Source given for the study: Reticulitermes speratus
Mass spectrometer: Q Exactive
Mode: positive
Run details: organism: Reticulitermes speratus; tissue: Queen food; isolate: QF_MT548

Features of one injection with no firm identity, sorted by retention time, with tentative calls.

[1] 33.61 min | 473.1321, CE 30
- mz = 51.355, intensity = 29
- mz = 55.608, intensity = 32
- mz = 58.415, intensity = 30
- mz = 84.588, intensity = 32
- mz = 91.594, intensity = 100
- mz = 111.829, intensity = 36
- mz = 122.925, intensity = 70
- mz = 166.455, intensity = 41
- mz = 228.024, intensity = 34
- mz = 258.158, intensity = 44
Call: Best ion formula, uncertain: C21H26KN2O8+. This ion alone may not settle the call. Some main peaks are unassigned, so the spectrum may be mixed.

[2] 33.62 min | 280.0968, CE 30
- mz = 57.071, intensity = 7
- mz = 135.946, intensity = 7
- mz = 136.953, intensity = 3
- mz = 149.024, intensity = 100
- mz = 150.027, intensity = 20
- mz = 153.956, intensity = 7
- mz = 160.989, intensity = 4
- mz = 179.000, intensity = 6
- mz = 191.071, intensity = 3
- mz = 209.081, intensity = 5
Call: Ranked ion formulas (unconfirmed): C17H14NO3+ 0.62. Top candidate: [M+H]+ of C17H13NO3. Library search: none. The spectrum may be mixed.

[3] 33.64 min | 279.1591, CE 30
- mz = 57.071, intensity = 7, ion = C4H9+
- mz = 135.946, intensity = 4
- mz = 149.024, intensity = 100, ion = C8H5O3+
- mz = 150.027, intensity = 8
- mz = 153.956, intensity = 4
- mz = 179.000, intensity = 2
- mz = 191.071, intensity = 3
- mz = 209.081, intensity = 5, ion = C11H13O4+
Call: [M+H]+ of C16H22O4; a weak lead is Dibutyl phthalate, CCCCOC(=O)c1ccccc1C(=O)OCCCC or something close to it. Class: Benzene and substituted derivatives.
Ranked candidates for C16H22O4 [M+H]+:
Dibutyl phthalate, CCCCOC(=O)c1ccccc1C(=O)OCCCC 0.55
Diisobutyl phthalate, CC(C)COC(=O)c1ccccc1C(=O)OCC(C)C 0.11
something else 0.34

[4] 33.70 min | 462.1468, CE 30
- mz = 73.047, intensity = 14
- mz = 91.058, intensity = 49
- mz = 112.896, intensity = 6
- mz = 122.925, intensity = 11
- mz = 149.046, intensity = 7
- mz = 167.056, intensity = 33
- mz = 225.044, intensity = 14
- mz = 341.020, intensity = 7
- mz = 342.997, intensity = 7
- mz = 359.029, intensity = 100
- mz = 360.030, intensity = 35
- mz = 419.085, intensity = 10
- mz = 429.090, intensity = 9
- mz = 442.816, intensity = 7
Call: Likely siloxane background ion.

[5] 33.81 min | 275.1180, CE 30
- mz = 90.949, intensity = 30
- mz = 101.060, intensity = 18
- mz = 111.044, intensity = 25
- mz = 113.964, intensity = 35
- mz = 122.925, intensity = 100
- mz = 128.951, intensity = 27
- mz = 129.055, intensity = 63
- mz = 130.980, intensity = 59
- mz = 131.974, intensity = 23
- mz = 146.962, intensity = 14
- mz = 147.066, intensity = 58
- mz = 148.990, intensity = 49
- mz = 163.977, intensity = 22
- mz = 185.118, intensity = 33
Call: Probably not a sample metabolite as such: iron adduct ion, FeC12H24N2Na+.

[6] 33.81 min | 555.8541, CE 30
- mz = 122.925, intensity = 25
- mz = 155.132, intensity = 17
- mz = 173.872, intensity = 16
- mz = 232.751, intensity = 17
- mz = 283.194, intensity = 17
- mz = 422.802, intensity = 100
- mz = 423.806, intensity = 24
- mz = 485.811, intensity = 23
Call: Likely inorganic or metal-containing ion.

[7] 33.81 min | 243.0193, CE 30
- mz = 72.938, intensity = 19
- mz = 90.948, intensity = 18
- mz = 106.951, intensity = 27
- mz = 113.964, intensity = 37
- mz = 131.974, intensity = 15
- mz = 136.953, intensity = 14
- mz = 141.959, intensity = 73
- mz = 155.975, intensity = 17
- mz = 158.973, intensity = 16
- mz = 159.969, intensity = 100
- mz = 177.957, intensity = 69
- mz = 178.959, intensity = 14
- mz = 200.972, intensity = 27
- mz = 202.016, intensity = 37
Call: Likely inorganic or metal-containing ion. The spectrum may be mixed.

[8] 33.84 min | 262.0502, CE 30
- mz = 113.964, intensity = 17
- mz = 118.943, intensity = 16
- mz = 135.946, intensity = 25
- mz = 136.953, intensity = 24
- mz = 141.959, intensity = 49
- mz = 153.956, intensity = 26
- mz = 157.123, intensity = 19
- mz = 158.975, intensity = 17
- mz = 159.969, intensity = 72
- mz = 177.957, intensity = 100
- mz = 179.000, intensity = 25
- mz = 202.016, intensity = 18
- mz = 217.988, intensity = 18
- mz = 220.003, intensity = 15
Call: Likely inorganic or metal-containing ion.

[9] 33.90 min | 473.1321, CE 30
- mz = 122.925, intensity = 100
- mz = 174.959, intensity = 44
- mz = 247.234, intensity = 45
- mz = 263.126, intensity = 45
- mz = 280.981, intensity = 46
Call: The ion is C21H26KN2O8+. This ion alone may not settle the call. Some main peaks are unassigned, so the spectrum may be mixed.

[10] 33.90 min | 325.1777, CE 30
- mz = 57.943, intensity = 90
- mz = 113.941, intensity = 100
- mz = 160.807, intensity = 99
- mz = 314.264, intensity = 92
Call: The ion is C16H30KO4+. This ion alone may not settle the call. Some main peaks are unassigned, so the spectrum may be mixed.

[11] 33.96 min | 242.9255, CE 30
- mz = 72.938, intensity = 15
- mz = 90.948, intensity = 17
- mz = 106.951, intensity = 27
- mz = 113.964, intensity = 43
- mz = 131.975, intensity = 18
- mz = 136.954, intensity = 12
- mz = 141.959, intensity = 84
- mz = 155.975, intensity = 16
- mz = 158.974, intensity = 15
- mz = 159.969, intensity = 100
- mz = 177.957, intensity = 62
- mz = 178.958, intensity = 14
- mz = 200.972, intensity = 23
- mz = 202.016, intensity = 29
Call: Likely inorganic or metal-containing ion. The spectrum may be mixed.

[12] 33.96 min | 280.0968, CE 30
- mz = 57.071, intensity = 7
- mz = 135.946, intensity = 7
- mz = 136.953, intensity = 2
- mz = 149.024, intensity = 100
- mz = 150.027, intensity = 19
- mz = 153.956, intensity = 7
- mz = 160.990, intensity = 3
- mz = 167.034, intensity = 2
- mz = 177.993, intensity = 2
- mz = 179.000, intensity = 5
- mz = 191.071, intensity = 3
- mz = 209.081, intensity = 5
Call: Ranked ion formulas (unconfirmed): C17H14NO3+ 0.51. Top candidate: [M+H]+ of C17H13NO3. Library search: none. The spectrum may be mixed.

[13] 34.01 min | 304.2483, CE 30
- mz = 69.071, intensity = 28, ion = C5H9+
- mz = 71.050, intensity = 2
- mz = 111.117, intensity = 100, ion = C8H15+
- mz = 112.121, intensity = 8
- mz = 199.170, intensity = 7, ion = C12H23O2+
Call: [M+NH4]+ of C16H30O4, probably 2,2,4-Trimethyl-1,3-pentadienol diisobutyrate, CC(C)C(=O)OCC(C)(C)C(OC(=O)C(C)C)C(C)C.
Ranked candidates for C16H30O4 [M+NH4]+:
2,2,4-Trimethyl-1,3-pentadienol diisobutyrate, CC(C)C(=O)OCC(C)(C)C(OC(=O)C(C)C)C(C)C 0.87
(3-butanoyloxy-2,2,4-trimethylpentyl) butanoate, CCCC(=O)OCC(C)(C)C(OC(=O)CCC)C(C)C 0.04
something else 0.09

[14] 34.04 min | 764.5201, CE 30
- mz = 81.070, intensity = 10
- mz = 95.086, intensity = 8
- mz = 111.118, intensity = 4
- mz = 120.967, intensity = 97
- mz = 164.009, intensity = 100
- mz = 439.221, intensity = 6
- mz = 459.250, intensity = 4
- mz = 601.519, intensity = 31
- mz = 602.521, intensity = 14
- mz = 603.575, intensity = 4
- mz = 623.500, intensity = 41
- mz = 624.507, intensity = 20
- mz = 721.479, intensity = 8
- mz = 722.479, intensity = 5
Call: Likely formula C41H76NO8P ([M+Na]+, ion C41H76NNaO8P+).

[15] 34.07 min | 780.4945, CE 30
- mz = 136.940, intensity = 16
- mz = 179.983, intensity = 100, ion = C2H8KNO4P+
- mz = 194.884, intensity = 5
- mz = 417.915, intensity = 8
- mz = 423.508, intensity = 6
- mz = 593.564, intensity = 8
- mz = 607.349, intensity = 6
- mz = 737.449, intensity = 8
- mz = 751.349, intensity = 6
Call: Probably PE 36:3, C41H76NO8P, as [M+K]+. This ion alone may not settle the call.

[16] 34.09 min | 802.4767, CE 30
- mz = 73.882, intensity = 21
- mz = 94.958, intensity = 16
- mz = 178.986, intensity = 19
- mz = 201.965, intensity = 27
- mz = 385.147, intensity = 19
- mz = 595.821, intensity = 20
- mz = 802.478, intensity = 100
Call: The ion is C41H75KNNaO8P+. This ion alone may not settle the call.

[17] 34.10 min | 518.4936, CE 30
- mz = 63.052, intensity = 3
- mz = 70.959, intensity = 3
- mz = 194.920, intensity = 3
- mz = 197.898, intensity = 4
- mz = 206.191, intensity = 100, ion = C14H24N+
- mz = 207.195, intensity = 5
- mz = 408.770, intensity = 4
- mz = 464.136, intensity = 4
Call: Tentatively the lipid Cer 34:2;O2 (C34H65NO3, [M+H-H2O]+).

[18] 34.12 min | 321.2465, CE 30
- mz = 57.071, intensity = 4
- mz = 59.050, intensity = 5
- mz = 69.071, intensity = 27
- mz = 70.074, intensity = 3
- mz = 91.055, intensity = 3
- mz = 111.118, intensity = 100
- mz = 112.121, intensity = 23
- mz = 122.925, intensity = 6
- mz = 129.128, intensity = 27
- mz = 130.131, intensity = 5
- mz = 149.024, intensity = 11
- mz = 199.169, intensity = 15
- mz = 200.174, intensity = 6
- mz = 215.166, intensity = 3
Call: Likely formula C16H30O5 ([M+NH4]+, ion C16H34NO5+). The selected precursor is its M+1 isotope peak.

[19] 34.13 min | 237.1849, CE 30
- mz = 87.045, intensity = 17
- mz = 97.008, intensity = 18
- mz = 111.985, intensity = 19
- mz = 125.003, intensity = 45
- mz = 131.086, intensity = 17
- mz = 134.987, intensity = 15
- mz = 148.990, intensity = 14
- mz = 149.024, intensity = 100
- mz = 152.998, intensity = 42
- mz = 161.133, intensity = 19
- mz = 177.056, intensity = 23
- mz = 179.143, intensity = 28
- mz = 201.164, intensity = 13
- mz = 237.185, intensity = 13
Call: The ion is C15H25O2+. This scan alone may not settle the call. Some main peaks are unassigned, so the spectrum may be mixed.

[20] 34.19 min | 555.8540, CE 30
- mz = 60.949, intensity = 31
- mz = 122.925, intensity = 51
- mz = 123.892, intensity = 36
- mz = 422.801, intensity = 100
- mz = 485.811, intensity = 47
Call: Likely inorganic or metal-containing ion.

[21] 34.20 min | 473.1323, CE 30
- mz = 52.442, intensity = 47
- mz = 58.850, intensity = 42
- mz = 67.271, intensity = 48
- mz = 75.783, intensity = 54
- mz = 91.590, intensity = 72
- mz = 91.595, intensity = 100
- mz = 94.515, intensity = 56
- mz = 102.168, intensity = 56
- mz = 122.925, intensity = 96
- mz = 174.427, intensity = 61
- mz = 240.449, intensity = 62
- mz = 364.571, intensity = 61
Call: The ion is C21H26KN2O8+. This ion alone may not settle the call. Some main peaks are unassigned, so the spectrum may be mixed.

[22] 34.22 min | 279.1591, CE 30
- mz = 57.071, intensity = 7, ion = C4H9+
- mz = 135.946, intensity = 4
- mz = 149.024, intensity = 100, ion = C8H5O3+
- mz = 150.027, intensity = 8
- mz = 153.956, intensity = 4
- mz = 167.034, intensity = 2
- mz = 179.000, intensity = 3
- mz = 191.071, intensity = 3
- mz = 209.081, intensity = 5, ion = C11H13O4+
Call: [M+H]+ of C16H22O4; a weak lead is Dibutyl phthalate, CCCCOC(=O)c1ccccc1C(=O)OCCCC or something close to it. Class: Benzene and substituted derivatives.
Ranked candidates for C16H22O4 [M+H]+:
Dibutyl phthalate, CCCCOC(=O)c1ccccc1C(=O)OCCCC 0.55
Diisobutyl phthalate, CC(C)COC(=O)c1ccccc1C(=O)OCC(C)C 0.11
something else 0.34

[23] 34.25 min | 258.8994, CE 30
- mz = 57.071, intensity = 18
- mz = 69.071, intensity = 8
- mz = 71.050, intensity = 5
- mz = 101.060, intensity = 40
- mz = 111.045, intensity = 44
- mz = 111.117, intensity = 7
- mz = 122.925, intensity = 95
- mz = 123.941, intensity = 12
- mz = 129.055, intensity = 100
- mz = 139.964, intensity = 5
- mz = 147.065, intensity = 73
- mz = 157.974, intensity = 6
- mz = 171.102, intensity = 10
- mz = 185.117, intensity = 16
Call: No confident formula. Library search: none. The spectrum may be mixed.

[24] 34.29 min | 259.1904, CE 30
- mz = 57.071, intensity = 19, ion = C4H9+
- mz = 101.060, intensity = 45, ion = C5H9O2+
- mz = 111.045, intensity = 50, ion = C6H7O2+
- mz = 111.117, intensity = 5, ion = C8H15+
- mz = 113.060, intensity = 12, ion = C6H9O2+
- mz = 122.925, intensity = 77
- mz = 123.941, intensity = 8
- mz = 129.055, intensity = 100, ion = C6H9O3+
- mz = 130.058, intensity = 7
- mz = 147.065, intensity = 68, ion = C6H11O4+
- mz = 148.070, intensity = 6
- mz = 157.976, intensity = 5
- mz = 171.102, intensity = 6, ion = C9H15O3+
- mz = 185.118, intensity = 12, ion = C10H17O3+
Call: Likely formula C14H26O4 ([M+H]+, ion C14H27O4+).
Ranked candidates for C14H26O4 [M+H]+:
dibutyladipate, CCCCOC(=O)CCCCC(=O)OCCCC 0.30
Diisobutyl adipate, CC(C)COC(=O)CCCCC(=O)OCC(C)C 0.19
something else 0.51

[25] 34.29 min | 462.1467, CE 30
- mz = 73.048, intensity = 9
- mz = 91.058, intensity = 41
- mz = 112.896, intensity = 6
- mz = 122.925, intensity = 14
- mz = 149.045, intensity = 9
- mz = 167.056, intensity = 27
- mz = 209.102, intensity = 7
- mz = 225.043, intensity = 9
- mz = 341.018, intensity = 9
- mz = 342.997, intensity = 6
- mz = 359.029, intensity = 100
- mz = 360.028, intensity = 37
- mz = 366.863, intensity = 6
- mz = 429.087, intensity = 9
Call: Likely siloxane background ion.

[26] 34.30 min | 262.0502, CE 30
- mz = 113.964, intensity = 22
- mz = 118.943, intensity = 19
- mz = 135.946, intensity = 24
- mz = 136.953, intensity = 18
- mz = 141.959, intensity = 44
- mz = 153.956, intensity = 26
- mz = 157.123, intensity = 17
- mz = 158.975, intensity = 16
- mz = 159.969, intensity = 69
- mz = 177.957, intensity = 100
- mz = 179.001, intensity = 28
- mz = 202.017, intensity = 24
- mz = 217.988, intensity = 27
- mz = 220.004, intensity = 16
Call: Likely inorganic or metal-containing ion.

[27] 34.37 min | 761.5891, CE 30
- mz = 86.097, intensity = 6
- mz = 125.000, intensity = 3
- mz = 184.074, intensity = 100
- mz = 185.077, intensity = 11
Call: Probably PC 34:1, C42H82NO8P, as [M+H]+. The selected precursor is its M+1 isotope peak.

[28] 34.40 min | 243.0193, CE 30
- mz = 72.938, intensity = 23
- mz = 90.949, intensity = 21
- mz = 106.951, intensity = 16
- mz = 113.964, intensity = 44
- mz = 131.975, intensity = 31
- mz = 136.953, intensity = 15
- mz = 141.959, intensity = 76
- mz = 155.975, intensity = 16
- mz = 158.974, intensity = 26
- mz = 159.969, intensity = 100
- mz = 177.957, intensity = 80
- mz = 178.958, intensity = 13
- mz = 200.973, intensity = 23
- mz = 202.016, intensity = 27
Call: Likely inorganic or metal-containing ion. The spectrum may be mixed.

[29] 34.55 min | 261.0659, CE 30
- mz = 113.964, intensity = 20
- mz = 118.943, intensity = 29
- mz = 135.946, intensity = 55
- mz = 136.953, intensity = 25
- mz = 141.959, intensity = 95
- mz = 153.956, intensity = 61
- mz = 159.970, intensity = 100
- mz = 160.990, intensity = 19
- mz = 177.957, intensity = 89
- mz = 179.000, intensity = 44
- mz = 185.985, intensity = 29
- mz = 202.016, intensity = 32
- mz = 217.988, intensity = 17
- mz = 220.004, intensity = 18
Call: Probably not a sample metabolite as such: iron adduct ion, FeC9H19NO4+.
